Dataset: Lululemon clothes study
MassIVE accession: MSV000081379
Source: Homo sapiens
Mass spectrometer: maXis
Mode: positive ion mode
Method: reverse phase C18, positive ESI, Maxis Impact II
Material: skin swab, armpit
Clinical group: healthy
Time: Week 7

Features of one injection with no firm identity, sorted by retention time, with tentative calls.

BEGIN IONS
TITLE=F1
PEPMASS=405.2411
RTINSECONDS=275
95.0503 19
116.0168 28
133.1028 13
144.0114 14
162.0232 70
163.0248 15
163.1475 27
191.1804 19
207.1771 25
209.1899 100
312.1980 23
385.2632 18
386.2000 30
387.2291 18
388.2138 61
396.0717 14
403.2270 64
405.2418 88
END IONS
Neutral losses: NH3 to 388.2138, H2O to 387.2291. Ranked ion formulas (unconfirmed): C19H37N2O5S+ 0.53. If right, neutral C19H36N2O5S, [M+H]+.

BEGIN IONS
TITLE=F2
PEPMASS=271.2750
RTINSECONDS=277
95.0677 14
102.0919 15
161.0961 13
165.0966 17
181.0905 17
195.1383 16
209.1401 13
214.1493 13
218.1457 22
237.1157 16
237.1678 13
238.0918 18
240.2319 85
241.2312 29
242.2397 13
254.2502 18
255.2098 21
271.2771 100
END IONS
Neutral losses: NH3 to 254.2502, CH5N to 240.2319. Best ion formula, uncertain: C16H35N2O+. This scan alone may not settle the call. Much of the strong signal is not assigned to this ion.

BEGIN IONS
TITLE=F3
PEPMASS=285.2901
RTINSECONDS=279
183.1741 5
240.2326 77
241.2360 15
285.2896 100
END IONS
Neutral losses: C2H7N to 240.2326. C17H37N2O+; most likely C17H36N2O as [M+H]+. No structure assigned. This scan alone may not settle the call.

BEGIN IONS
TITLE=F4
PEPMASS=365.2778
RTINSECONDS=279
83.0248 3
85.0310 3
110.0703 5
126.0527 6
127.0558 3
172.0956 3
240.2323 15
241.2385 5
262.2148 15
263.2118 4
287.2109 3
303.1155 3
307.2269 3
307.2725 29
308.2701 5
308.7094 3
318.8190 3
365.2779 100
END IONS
[M+Na]+ of C19H38N2O3; probably Lauramidopropyl betaine, CCCCCCCCCCCC(=O)NCCC[N+](C)(C)CC(=O)[O-] or a near isomer.
Candidates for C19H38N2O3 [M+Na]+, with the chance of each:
  Lauramidopropyl betaine, CCCCCCCCCCCC(=O)NCCC[N+](C)(C)CC(=O)[O-] (88%)
  something else (12%)

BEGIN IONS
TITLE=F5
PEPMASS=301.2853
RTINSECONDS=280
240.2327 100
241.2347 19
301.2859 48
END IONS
[M+H]+ of C17H36N2O2; probably lauramidopropyl dimethylamine oxide, CCCCCCCCCCCC(=O)NCCC[N+](C)(C)[O-] or a near isomer. Class: Fatty Acyls.
Candidates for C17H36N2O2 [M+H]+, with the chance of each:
  lauramidopropyl dimethylamine oxide, CCCCCCCCCCCC(=O)NCCC[N+](C)(C)[O-] (76%)
  something else (24%)

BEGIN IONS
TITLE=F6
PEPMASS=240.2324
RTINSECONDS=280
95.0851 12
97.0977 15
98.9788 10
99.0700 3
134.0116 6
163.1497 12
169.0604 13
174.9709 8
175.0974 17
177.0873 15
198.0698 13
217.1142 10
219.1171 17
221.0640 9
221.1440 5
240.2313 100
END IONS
Best ion formula, uncertain: C15H30NO+. This scan alone may not settle the call.

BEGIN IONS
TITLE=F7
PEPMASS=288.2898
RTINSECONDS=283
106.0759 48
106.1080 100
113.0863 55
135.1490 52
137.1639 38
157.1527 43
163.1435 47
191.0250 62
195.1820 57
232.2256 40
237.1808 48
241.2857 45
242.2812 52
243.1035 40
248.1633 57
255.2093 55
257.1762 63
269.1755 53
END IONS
Neutral losses: C4H8 to 232.2256. Best ion formula, uncertain: C17H38NO2+.

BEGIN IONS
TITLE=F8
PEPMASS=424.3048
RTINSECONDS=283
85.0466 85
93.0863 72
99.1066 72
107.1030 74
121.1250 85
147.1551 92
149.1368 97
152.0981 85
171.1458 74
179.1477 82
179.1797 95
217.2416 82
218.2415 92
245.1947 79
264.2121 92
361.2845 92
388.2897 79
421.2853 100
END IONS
Best ion formula, uncertain: C24H42NO5+. Much of the strong signal is not assigned to this ion.

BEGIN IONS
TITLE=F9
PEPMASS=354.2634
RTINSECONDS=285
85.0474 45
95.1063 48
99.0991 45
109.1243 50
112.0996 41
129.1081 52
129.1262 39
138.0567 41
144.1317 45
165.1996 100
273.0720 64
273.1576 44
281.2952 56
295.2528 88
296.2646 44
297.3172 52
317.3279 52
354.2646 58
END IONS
Best ion formula, uncertain: C20H36NO4+. This scan alone may not settle the call.

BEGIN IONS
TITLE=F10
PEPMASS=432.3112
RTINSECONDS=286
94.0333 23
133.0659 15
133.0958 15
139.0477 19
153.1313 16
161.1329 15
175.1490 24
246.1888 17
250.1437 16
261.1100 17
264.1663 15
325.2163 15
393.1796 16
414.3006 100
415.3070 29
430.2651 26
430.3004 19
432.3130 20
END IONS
Neutral losses: H2O to 414.3006. Best ion formula, uncertain: C26H42NO4+.

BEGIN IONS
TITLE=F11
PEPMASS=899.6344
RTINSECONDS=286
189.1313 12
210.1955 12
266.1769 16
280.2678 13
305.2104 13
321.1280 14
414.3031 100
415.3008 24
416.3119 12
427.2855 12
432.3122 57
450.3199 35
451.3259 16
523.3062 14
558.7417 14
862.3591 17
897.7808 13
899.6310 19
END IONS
Best ion formula, uncertain: C52H87N2O10+.

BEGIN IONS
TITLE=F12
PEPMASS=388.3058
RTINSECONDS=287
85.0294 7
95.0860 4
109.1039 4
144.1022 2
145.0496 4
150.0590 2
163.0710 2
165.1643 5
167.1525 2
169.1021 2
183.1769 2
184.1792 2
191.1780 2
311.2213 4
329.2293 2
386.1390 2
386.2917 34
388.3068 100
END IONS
Fragments with one fitting formula: 85.0294 C4H5O2+. Ranked ion formulas (unconfirmed): C21H42NO5+ 0.57.

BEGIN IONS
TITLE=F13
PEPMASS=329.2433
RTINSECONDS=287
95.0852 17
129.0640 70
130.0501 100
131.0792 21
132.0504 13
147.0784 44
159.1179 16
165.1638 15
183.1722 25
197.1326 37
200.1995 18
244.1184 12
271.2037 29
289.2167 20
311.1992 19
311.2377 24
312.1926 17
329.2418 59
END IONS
Neutral losses: C5H7NO3 to 200.1995. [M+H]+ of C17H32N2O4; probably 5-amino-2-(dodecanoylamino)-5-oxopentanoic acid, CCCCCCCCCCCC(=O)NC(CCC(N)=O)C(=O)O or a near isomer. Class: Carboxylic acids and derivatives.
Candidates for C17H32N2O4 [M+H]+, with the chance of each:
  5-amino-2-(dodecanoylamino)-5-oxopentanoic acid, CCCCCCCCCCCC(=O)NC(CCC(N)=O)C(=O)O (31%)
  something else (69%)

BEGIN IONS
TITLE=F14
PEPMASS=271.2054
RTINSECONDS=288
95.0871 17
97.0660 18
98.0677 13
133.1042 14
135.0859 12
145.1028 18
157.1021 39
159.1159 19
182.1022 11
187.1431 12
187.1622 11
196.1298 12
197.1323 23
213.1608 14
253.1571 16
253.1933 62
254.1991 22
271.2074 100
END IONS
Neutral losses: H2O to 253.1933. Composition C19H27O+; not identified further.

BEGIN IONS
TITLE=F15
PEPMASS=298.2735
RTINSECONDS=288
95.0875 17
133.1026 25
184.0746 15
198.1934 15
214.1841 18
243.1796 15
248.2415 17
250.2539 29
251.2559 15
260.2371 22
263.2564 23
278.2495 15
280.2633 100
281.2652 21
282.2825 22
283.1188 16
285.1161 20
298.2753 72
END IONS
Neutral losses: H2O to 280.2633. Composition C18H36NO2+; not identified further.

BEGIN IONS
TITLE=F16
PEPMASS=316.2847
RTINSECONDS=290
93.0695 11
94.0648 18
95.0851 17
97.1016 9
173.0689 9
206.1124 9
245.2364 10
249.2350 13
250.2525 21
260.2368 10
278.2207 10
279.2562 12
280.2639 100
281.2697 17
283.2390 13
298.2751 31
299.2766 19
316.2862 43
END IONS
Neutral losses: H2O to 298.2751, 2 H2O to 280.2639. Best ion formula, uncertain: C18H38NO3+.

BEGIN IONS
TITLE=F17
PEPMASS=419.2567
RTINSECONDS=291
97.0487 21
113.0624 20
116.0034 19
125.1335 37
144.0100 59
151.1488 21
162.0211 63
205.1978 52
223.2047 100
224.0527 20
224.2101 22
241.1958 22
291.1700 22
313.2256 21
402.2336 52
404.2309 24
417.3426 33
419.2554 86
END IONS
Neutral losses: NH3 to 402.2336. Best ion formula, uncertain: C20H39N2O5S+.
Candidates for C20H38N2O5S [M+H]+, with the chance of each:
  CCCCCCCCCCCCC(O)CC(=O)NC(CS)C(=O)NCC(=O)O (in silico) (10%)
  something else (90%)

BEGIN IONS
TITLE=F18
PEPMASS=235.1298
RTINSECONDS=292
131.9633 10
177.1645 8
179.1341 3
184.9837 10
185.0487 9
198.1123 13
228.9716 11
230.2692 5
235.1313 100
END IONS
Composition C12H20NaO3+; not identified further. Another ion of the same compound would help confirm this.

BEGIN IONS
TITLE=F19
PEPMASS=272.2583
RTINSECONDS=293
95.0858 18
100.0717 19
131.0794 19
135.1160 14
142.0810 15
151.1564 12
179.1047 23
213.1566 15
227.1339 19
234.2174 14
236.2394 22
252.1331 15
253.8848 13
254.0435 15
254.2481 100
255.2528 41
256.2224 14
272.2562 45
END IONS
Neutral losses: H2O to 254.2481, 2 H2O to 236.2394. Composition C16H34NO2+; not identified further.

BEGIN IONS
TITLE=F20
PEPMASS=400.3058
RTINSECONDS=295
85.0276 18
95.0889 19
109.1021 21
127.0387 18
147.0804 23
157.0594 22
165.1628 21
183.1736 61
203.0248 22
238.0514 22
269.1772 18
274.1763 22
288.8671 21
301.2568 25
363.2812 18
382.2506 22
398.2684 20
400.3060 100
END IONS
Fragments with one fitting formula: 109.1021 C8H13+.

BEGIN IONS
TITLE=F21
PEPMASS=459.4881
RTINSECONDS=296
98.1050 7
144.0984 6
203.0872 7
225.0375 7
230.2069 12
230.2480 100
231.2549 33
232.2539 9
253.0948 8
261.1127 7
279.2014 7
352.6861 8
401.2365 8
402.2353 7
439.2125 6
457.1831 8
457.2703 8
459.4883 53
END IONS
Best ion formula, uncertain: C28H63N2O2+. This scan alone may not settle the call.

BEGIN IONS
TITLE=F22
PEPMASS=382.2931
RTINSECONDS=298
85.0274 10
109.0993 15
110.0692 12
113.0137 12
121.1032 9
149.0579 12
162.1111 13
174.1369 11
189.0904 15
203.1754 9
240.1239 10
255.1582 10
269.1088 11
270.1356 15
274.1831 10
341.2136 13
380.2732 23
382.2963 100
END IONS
Best ion formula, uncertain: C22H40NO4+. This scan alone may not settle the call.

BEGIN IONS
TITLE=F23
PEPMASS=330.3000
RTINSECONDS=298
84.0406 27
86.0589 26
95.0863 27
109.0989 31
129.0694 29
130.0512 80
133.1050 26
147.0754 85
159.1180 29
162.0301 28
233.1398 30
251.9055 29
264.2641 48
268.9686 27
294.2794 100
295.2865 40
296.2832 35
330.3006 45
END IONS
Neutral losses: 2 H2O to 294.2794. Best ion formula, uncertain: C19H40NO3+. Much of the strong signal is not assigned to this ion.

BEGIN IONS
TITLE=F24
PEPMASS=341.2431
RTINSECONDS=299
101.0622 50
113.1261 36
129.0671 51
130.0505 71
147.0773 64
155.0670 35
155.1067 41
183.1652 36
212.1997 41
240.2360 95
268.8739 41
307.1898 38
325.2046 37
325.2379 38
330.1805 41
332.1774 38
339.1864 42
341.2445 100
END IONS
Neutral losses: C5H7NO3 to 212.1997. Best ion formula, uncertain: C18H33N2O4+. This scan alone may not settle the call. Much of the strong signal is not assigned to this ion.

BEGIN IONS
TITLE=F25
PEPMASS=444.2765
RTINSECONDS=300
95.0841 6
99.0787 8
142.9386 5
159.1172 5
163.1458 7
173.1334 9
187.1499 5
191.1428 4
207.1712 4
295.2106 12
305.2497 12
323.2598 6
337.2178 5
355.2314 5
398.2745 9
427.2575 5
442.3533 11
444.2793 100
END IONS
Neutral losses: CH2O2 to 398.2745.
